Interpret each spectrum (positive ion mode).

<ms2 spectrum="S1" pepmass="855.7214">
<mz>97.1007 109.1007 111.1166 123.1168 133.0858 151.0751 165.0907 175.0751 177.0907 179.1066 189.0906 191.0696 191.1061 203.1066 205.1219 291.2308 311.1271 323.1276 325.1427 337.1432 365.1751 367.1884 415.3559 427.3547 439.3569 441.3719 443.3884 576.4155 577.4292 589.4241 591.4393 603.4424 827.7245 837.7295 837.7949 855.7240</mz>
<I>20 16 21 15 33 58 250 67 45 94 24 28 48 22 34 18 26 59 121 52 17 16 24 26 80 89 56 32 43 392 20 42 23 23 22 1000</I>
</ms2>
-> Small ions: 165.0907 C10H13O2+, 151.0751 C9H11O2+, 133.0858 C6H13O3+, 111.1166 C8H15+, 97.1007 C7H13+. Retention time: 1976 s.

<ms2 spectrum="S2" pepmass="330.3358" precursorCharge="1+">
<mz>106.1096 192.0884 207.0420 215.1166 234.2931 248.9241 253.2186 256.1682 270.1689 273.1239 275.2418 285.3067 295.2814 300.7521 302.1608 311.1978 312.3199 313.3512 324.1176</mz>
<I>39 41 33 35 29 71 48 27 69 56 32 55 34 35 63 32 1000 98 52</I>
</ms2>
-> Best ion formula, uncertain: C20H44NO2+. Retention time: 1860 s.

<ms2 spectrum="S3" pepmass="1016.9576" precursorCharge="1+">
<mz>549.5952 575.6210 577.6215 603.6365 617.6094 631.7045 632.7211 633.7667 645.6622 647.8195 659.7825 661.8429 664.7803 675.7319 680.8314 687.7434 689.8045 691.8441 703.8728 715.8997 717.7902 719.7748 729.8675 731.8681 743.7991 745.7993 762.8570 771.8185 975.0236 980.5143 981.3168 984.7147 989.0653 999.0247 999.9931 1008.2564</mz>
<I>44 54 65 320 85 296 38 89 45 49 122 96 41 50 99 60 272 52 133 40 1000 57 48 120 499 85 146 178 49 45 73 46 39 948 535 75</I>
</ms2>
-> Best ion formula, uncertain: C65H126NO6+. A better scan would help confirm this. Retention time: 1932 s.

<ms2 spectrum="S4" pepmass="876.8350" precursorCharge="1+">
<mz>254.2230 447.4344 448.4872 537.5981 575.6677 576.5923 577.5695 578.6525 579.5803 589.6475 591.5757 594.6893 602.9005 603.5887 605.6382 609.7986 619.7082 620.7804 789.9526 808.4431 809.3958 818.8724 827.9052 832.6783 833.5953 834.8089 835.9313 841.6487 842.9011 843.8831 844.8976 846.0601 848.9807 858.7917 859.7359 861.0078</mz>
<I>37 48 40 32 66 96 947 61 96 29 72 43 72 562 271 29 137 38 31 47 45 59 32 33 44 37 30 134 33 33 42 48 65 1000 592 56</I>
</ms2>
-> Best ion formula, uncertain: C56H110NO5+. A better scan would help confirm this. Retention time: 1807 s.

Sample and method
Source given for the study: soil microbial community
Instrument: LTQ Orbitrap Velos Pro
Study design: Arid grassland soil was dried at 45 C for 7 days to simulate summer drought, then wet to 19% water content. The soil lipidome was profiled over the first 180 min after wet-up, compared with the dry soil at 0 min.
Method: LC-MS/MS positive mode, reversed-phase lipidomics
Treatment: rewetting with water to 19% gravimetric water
Material: arid grassland soil
Time: 20 min after wet-up
Study: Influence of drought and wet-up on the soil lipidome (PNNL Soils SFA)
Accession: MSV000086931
